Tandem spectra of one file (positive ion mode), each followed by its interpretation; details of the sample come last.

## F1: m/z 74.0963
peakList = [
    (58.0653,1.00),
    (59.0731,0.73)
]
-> The ion is C4H12N+. Likely class: Organonitrogen compounds. (p = 1.00). It comes off at 10.6 min.
Peak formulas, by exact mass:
- 58.0653 C3H8N+ (loss of CH4)
Possible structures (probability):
- Tetramethylammonium, C[N+](C)(C)C as [M]+ (0.30)
- N,N-Dimethylethylamine, CCN(C)C as [M+H]+ (0.09)
- something else (0.61)

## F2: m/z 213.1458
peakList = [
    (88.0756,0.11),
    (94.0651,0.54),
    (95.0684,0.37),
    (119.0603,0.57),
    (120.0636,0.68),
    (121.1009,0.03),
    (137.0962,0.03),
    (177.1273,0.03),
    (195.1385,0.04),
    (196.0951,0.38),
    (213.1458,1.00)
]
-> No annotation. It comes off at 10.7 min.

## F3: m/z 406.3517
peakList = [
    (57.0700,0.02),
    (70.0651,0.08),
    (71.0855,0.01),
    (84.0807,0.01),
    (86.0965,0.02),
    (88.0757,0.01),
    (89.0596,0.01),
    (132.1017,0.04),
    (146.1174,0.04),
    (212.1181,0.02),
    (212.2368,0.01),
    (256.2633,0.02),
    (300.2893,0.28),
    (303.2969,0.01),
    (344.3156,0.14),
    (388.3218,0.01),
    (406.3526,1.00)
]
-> Tentatively CCCCCCCCCCCCN(CCOCCO)CCOCCOCCO or a related isomer (C22H47NO5, [M+H]+). Likely class: Organonitrogen compounds. (p = 0.69). It comes off at 10.7 min.
Peak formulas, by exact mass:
- 406.3526 precursor
- 344.3156 C20H42NO3+ (loss of C2H6O2)
- 300.2893 C18H38NO2+
- 256.2633 C16H34NO+
- 212.2368 C14H30N+
- 146.1174 C7H16NO2+
- 132.1017 C6H14NO2+
- 88.0757 C4H10NO+
- 86.0965 C5H12N+
- 84.0807 C5H10N+
- 71.0855 C5H11+
- 70.0651 C4H8N+
- 57.0700 C4H9+
Possible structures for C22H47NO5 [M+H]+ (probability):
- CCCCCCCCCCCCN(CCOCCO)CCOCCOCCO (0.69)
- CCCCCCCCCCCCN(CCO)CCOCCOCCOCCO (0.03)
- something else (0.28)

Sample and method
Species: Komagataella phaffii
Instrument: Q Exactive HF
Study design: Untargeted LC-MS/MS metabolomics of the yeast Komagataella phaffii measured in positive ion mode on a reverse phase column. The runs are three replicate injections with no treatment groups.
Method: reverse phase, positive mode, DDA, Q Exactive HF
Study: Komagataella phaffii metabolites RP ACN
